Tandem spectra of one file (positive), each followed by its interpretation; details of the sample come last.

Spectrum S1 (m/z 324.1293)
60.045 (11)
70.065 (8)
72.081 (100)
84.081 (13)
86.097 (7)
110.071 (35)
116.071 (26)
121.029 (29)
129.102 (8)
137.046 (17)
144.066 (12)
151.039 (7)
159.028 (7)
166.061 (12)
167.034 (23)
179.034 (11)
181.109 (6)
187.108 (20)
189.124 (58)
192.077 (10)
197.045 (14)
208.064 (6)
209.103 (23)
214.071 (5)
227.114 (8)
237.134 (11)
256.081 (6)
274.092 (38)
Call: Tentative composition C12H22NO9+. Observed at 19 s.
Fragment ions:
60.045 C2H6NO+
70.065 C4H8N+
72.081 C4H10N+
84.081 C5H10N+
86.097 C5H12N+
116.071 C5H10NO2+
121.029 C7H5O2+
144.066 C6H10NO3+
151.039 C8H7O3+
167.034 C8H7O4+
179.034 C9H7O4+
197.045 C9H9O5+
214.071 C9H12NO5+
256.081 C11H14NO6+
274.092 C11H16NO7+
Chance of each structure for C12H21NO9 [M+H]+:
COC1(C(=O)O)CC(O)C(NC(C)=O)C(C(O)C(O)CO)O1: 0.44
something else: 0.56

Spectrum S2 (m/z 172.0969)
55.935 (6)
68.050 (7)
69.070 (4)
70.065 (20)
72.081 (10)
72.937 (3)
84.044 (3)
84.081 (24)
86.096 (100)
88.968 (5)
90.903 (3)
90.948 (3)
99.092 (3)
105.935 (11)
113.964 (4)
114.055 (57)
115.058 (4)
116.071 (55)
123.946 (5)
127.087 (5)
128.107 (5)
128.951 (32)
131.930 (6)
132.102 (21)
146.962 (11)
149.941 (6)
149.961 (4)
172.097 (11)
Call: Ion C8H14NO3+, likely [M+H]+ of C8H13NO3; structure open. Observed at 20 s.
Fragment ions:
68.050 C4H6N+
70.065 C4H8N+
72.081 C4H10N+
84.081 C5H10N+
86.096 C5H12N+
114.055 C5H8NO2+
116.071 C5H10NO2+
128.107 C7H14NO+
172.097 C8H14NO3+ (precursor)

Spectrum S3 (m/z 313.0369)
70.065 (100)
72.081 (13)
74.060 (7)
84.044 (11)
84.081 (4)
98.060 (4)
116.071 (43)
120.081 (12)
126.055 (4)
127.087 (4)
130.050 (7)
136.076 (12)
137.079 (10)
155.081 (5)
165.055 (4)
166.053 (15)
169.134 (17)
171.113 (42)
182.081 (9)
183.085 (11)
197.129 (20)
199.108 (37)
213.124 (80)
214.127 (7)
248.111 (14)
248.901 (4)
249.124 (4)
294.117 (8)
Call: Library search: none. No confident formula. Low-mass fragments fit 84.044 C4H6NO+, 74.060 C3H8NO+, 72.081 C4H10N+, 70.065 C4H8N+. Observed at 30 s.

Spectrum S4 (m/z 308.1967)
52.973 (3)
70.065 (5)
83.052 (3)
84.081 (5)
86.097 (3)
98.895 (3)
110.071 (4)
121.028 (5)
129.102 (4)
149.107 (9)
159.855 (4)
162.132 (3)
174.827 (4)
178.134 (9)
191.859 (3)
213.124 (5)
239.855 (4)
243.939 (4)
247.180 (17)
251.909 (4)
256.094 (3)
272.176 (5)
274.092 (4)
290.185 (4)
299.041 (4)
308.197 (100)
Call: Ion C16H26N3O3+, likely [M+H]+ of C16H25N3O3; structure open. Observed at 43 s.
Fragment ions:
70.065 C4H8N+
84.081 C5H10N+
86.097 C5H12N+
110.071 C5H8N3+
121.028 C7H5O2+
129.102 C6H13N2O+
149.107 C9H13N2+
178.134 C10H16N3+
213.124 C10H17N2O3+
247.180 C15H23N2O+
272.176 C16H22N3O+
308.197 C16H26N3O3+ (precursor)

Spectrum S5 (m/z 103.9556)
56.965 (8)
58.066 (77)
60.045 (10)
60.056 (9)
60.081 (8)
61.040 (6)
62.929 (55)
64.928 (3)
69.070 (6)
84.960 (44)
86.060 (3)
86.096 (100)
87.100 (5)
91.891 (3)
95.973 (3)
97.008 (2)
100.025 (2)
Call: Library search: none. No confident formula. Observed at 63 s.

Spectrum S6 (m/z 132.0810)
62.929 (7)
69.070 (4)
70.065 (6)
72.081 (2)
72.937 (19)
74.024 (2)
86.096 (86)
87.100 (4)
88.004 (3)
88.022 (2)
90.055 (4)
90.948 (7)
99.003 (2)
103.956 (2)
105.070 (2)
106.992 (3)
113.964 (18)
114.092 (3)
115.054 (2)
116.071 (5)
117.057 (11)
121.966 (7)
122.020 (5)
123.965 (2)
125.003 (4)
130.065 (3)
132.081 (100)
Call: Tentative composition C9H10N+. Some main peaks are unassigned, so the spectrum may be mixed. Observed at 65 s.

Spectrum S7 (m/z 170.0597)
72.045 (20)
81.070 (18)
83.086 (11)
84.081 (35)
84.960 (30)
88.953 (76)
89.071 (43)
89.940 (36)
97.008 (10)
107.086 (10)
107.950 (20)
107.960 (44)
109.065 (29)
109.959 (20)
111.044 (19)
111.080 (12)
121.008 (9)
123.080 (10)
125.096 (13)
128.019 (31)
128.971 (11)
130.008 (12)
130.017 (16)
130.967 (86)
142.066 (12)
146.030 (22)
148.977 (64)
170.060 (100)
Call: Tentative composition C11H8NO+. A better scan would help confirm this. Some main peaks are unassigned, so the spectrum may be mixed. Observed at 67 s.

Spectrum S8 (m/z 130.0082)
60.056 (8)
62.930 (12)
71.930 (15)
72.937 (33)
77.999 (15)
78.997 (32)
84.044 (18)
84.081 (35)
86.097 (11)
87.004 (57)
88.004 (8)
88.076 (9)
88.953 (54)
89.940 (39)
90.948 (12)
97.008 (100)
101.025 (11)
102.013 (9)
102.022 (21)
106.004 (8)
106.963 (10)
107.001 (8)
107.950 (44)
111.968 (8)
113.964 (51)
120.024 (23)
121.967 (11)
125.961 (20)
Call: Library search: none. No confident formula. Observed at 95 s.

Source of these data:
Source given for the study: Homo sapiens
Mass spectrometer: Q Exactive
Preparation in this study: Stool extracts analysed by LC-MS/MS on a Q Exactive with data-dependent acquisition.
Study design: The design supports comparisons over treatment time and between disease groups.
Clinical group: inflammatory bowel disease
Time: week 2
Project: Untargeted Metabolomics Samples UCSD
Repository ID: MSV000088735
